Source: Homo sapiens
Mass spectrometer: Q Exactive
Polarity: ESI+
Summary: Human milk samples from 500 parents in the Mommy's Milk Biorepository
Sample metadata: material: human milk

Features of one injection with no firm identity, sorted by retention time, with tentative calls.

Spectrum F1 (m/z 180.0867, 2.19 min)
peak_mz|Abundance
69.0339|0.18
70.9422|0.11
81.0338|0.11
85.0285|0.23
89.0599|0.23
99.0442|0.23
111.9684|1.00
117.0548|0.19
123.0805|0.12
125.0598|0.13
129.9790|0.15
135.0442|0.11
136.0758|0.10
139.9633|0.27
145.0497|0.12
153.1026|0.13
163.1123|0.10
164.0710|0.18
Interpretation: Tentative composition C6H14NO5+. A better scan would help confirm this. Much of the strong signal is not assigned to this ion.

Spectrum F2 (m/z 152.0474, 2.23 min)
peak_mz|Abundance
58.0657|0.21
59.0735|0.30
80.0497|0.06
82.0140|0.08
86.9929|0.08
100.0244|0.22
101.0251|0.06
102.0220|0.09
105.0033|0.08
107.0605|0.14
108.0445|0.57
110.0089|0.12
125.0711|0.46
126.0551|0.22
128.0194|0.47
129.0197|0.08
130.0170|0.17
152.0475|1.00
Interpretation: By mass alone: 108.0445 C6H6NO+, 80.0497 C5H6N+.

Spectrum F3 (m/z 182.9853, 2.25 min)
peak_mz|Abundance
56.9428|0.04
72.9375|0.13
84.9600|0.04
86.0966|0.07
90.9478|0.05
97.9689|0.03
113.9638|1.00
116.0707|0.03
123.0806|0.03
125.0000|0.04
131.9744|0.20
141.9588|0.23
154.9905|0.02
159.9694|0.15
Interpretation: Reads as inorganic or metal-containing ion.
